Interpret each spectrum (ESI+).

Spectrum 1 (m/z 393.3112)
58.0658|0.50 [C3H8N+]
74.0970|0.13 [C4H12N+]
95.0859|0.05 [C7H11+]
100.0761|0.70 [C5H10NO+]
101.0794|0.04
191.1794|1.00 [C14H23+]
192.1828|0.16
217.1950|0.13 [C16H25+]
235.2055|0.13 [C16H27O+]
Assignment: Best ion formula, uncertain: C23H41N2O3+. It comes off at 8.4 min.

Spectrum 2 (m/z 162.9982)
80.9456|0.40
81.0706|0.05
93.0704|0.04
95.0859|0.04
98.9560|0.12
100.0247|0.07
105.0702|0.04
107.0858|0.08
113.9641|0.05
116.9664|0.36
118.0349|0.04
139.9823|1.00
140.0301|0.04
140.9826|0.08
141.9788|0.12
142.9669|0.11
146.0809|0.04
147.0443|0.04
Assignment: Likely inorganic or metal-containing ion. It comes off at 8.4 min.

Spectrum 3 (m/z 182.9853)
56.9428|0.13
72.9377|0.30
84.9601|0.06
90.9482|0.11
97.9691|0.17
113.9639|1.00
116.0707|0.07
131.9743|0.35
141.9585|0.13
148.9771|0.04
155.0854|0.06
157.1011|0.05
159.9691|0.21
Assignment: Likely inorganic or metal-containing ion. It comes off at 8.4 min.

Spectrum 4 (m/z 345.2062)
69.0707|0.12 [C5H9+]
74.0970|0.67
81.0701|0.23 [C6H9+]
93.0700|0.18 [C7H9+]
95.0859|0.29 [C7H11+]
105.0701|0.12 [C8H9+]
107.0861|0.28 [C8H11+]
109.1011|0.20 [C8H13+]
119.0854|0.14 [C9H11+]
121.1012|0.13
131.0853|0.19 [C10H11+]
133.1011|0.27
135.1171|0.11 [C10H15+]
145.1009|0.19 [C11H13+]
147.1169|0.26 [C11H15+]
159.1165|0.21 [C12H15+]
163.0748|0.17 [C10H11O2+]
165.0910|1.00 [C10H13O2+]
166.0943|0.11
171.1164|0.19 [C13H15+]
173.1322|0.17 [C13H17+]
185.1319|0.13 [C14H17+]
191.1059|0.19
199.1471|0.11
203.1066|0.28 [C13H15O2+]
205.1215|0.15
241.1938|0.15
243.1375|0.20 [C16H19O2+]
251.1789|0.11
257.1510|0.11
269.1904|0.38 [C19H25O+]
285.1852|0.70 [C19H25O2+]
286.1880|0.21
287.1998|0.56
288.2028|0.10
345.2048|0.33 [precursor]
Assignment: Likely formula C21H28O4 ([M+H]+, ion C21H29O4+). It comes off at 8.4 min.

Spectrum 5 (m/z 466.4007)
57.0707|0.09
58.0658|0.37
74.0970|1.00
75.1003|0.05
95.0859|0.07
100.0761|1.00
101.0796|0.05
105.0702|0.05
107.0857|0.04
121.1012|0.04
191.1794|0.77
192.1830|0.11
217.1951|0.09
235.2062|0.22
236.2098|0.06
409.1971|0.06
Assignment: Formula candidates: C27H52N3O3+, score 0.53. If right, neutral C27H51N3O3, [M+H]+. Assuming C27H52N3O3+: main product ions: 235.2062 C16H27O+, 217.1951 C16H25+, 191.1794 C14H23+, 107.0857 C8H11+, 105.0702 C8H9+, 100.0761 C5H10NO+, 95.0859 C7H11+, 74.0970 C4H12N+, 58.0658 C3H8N+, 57.0707 C4H9+. It comes off at 8.4 min.

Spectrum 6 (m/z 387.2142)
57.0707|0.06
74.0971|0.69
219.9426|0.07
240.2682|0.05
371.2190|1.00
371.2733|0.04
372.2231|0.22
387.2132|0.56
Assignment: Best ion formula, uncertain: C21H32NaO5+. This scan alone may not settle the call. It comes off at 8.5 min.

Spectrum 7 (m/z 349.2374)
55.0549|0.07 [C4H7+]
69.0705|0.19 [C5H9+]
73.0654|0.05 [C4H9O+]
81.0704|0.07 [C6H9+]
83.0861|0.10 [C6H11+]
95.0859|0.11 [C7H11+]
97.0652|0.05 [C6H9O+]
97.1016|0.30 [C7H13+]
105.0702|0.13 [C8H9+]
109.1015|0.05 [C8H13+]
111.1171|0.13 [C8H15+]
115.0755|0.06 [C6H11O2+]
119.0857|0.13 [C9H11+]
121.1014|0.12
133.1012|0.63
134.1046|0.09
135.1169|0.05 [C10H15+]
139.1117|0.15 [C9H15O+]
145.1012|0.08 [C11H13+]
147.1168|1.00 [C11H15+]
148.1202|0.13
157.1223|0.06 [C9H17O2+]
159.1168|0.07 [C12H15+]
161.1325|0.12 [C12H17+]
171.1169|0.06 [C13H15+]
173.1324|0.31 [C13H17+]
174.1363|0.05
175.1483|0.09 [C13H19+]
187.1482|0.07 [C14H19+]
207.1379|0.21 [C13H19O2+]
243.2108|0.06 [C18H27+]
253.1945|0.09
271.2055|0.30 [C19H27O+]
272.2087|0.07
289.2159|0.57 [C19H29O2+]
290.2193|0.14
Assignment: Likely formula C21H32O4 ([M+H]+, ion C21H33O4+). It comes off at 8.5 min.

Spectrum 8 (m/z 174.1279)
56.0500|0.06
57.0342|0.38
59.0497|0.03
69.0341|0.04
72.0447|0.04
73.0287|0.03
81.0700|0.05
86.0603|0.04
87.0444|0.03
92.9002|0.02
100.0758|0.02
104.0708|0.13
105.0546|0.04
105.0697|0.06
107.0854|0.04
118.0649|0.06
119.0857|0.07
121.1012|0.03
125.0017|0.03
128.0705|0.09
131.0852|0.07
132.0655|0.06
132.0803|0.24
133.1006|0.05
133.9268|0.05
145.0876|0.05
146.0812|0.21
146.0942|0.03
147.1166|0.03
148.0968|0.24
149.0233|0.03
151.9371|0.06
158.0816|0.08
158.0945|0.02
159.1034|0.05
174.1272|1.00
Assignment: Best ion formula, uncertain: C12H16N+. It comes off at 8.5 min.

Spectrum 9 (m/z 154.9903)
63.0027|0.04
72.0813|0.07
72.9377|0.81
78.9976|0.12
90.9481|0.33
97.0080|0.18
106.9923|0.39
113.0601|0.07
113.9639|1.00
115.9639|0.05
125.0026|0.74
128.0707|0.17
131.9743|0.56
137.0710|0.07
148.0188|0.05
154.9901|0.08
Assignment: Probably not a sample metabolite as such: iron adduct ion, FeC4H7N2O+. It comes off at 8.5 min.

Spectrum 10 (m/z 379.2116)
57.0706|0.13 [C4H9+]
71.0496|0.23 [C4H7O+]
74.0970|1.00
81.0705|0.13 [C6H9+]
83.0495|0.13 [C5H7O+]
93.0702|0.12 [C7H9+]
95.0859|0.15 [C7H11+]
107.0860|0.32 [C8H11+]
119.0857|0.16 [C9H11+]
121.1013|0.51
133.1011|0.20
135.1169|0.15 [C10H15+]
145.1015|0.14 [C11H13+]
147.1170|0.36 [C11H15+]
151.1119|0.34 [C10H15O+]
159.0806|0.40 [C11H11O+]
159.1167|0.15 [C12H15+]
171.1164|0.18 [C13H15+]
173.1323|0.20 [C13H17+]
175.1116|0.21 [C12H15O+]
179.1070|0.25 [C11H15O2+]
185.1324|0.12 [C14H17+]
193.1226|0.19 [C12H17O2+]
199.1119|0.18 [C14H15O+]
201.1280|0.13 [C14H17O+]
213.1264|0.12
231.1380|0.16 [C15H19O2+]
243.1739|0.32 [C17H23O+]
255.1745|0.11 [C18H23O+]
273.1850|0.22 [C18H25O2+]
283.1695|0.21 [C19H23O2+]
301.1790|0.33
319.1905|0.43 [C19H27O4+]
333.2069|0.13 [C20H29O4+]
361.2018|0.12 [C21H29O5+]
379.2122|0.49 [precursor]
Assignment: Likely formula C21H30O6 ([M+H]+, ion C21H31O6+). It comes off at 8.6 min.
Chance of each structure for C21H30O6 [M+H]+: 0.17 COC(=O)C1(C)CCCC2(C)C1CC1OC13C(O)C1(C(C)C)OC1C1OC123 | 0.14 methylmitrekaurenate, C=C1CC2(C(=O)O)CC1CCC2C1(C)CCCC(C)(C(=O)OC)C1C(=O)O | 0.69 none of these

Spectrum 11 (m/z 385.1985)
74.0970|1.00
81.0704|0.09 [C6H9+]
89.0599|0.10
95.0860|0.16 [C7H11+]
107.0856|0.13 [C8H11+]
109.0265|0.12 [C4H6NaO2+]
119.0468|0.20 [C6H8NaO+]
123.0416|0.16 [C5H8NaO2+]
133.0627|0.09 [C7H10NaO+]
133.1001|0.10
135.1162|0.09 [C10H15+]
147.0779|0.20 [C8H12NaO+]
159.1176|0.10 [C12H15+]
161.1327|0.09 [C12H17+]
201.1253|0.10 [C12H18NaO+]
206.0911|0.52
207.0992|0.11 [C10H16NaO3+]
217.7578|0.33
231.1000|0.12 [C12H16NaO3+]
245.1165|0.29
245.1509|0.58 [C14H22NaO2+]
259.1310|0.18 [C14H20NaO3+]
260.1384|0.25 [C14H21NaO3+•]
273.1466|0.22 [C15H22NaO3+]
287.1629|0.40 [C16H24NaO3+]
288.1685|0.18
290.2173|0.10
301.1772|0.92 [C17H26NaO3+]
327.1833|0.13
329.2087|0.27 [C19H30NaO3+]
341.2091|0.41 [C20H30NaO3+]
342.2110|0.09
345.1900|0.16
360.1916|0.33 [C19H29NaO5+•]
373.1988|0.24
385.1983|0.84 [precursor]
Assignment: Likely formula C21H30O5 ([M+Na]+, ion C21H30NaO5+). This scan alone may not settle the call. It comes off at 8.6 min.
Chance of each structure for C21H30O5 [M+Na]+: 0.13 18-hydroxycorticosterone, CC12CCC(=O)C=C1CCC1C2C(O)CC2(CO)C(C(=O)CO)CCC12 | 0.87 none of these

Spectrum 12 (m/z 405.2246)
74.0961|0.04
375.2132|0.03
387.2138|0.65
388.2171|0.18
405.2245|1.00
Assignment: The ion is C21H34NaO6+. This scan alone may not settle the call. It comes off at 8.6 min.

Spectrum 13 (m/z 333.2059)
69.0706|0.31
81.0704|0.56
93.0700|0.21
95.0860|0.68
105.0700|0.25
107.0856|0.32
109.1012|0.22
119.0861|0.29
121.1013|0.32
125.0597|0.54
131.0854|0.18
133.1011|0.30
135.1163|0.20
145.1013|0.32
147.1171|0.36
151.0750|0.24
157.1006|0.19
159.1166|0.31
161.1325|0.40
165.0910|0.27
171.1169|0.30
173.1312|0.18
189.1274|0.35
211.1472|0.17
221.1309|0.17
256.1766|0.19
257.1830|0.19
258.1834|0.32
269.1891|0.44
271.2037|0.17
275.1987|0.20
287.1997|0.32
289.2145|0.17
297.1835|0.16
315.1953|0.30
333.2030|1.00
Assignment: Mass differences fit H2O to 315.1953. By mass alone: 171.1169 C13H15+, 161.1325 C12H17+, 147.1171 C11H15+, 145.1013 C11H13+, 131.0854 C10H11+, 125.0597 C7H9O2+, 119.0861 C9H11+, 109.1012 C8H13+, 107.0856 C8H11+, 105.0700 C8H9+, 95.0860 C7H11+, 93.0700 C7H9+, 81.0704 C6H9+. It comes off at 8.7 min.

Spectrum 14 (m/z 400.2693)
57.0706|0.10 [C4H9+]
69.0704|0.11 [C5H9+]
74.0970|0.90
81.0704|0.10 [C6H9+]
83.0858|0.08 [C6H11+]
93.0339|0.09 [C6H5O+]
93.0706|0.08 [C7H9+]
95.0859|0.25 [C7H11+]
105.0705|0.10 [C8H9+]
107.0856|0.13 [C8H11+]
109.1014|0.09 [C8H13+]
119.0854|0.16 [C9H11+]
121.1009|0.13
125.0599|0.06 [C7H9O2+]
133.1010|0.16
145.1008|0.14 [C11H13+]
147.1163|0.18 [C11H15+]
159.1167|0.18 [C12H15+]
161.0952|0.06
171.1161|0.11
173.1323|0.12 [C13H17+]
185.1321|0.08 [C14H17+]
187.1107|0.06
187.1488|0.06 [C14H19+]
201.1268|0.07 [C14H17O+]
213.1273|0.06 [C15H17O+]
269.1894|0.12
271.2032|0.07
287.1988|0.11
288.0795|0.06
289.2165|0.07 [C19H29O2+]
317.1168|0.09
329.1158|0.08
345.1113|0.17
373.1074|0.73
388.1301|1.00
Assignment: The ion is C21H38NO6+. It comes off at 8.7 min.

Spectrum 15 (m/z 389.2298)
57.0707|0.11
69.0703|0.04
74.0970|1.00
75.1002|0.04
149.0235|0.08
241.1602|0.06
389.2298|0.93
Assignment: The ion is C21H34NaO5+. This ion alone may not settle the call. It comes off at 8.7 min.

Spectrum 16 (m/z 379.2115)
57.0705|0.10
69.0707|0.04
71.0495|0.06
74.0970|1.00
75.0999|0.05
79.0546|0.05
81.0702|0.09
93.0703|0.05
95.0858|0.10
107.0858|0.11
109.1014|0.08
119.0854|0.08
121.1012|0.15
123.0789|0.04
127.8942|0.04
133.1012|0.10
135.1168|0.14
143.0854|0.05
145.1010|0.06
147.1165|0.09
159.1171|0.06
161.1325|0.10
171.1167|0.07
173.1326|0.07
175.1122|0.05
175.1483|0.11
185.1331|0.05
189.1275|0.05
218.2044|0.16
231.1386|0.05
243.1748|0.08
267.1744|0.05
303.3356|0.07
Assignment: Best ion formula, uncertain: C21H31O6+. Much of the strong signal is not assigned to this ion. It comes off at 8.7 min.

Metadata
Source given for the study: environmental samples
Mass spectrometer: Q Exactive HF
Preparation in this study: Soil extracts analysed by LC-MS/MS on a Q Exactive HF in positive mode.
Material: forest soil
Method: positive mode LC-MS/MS, Q Exactive HF
Setting: forest
Study: Tuebingen Forest Soil Meta-Metabolome
Keywords: Soil, Meta-Metabolome
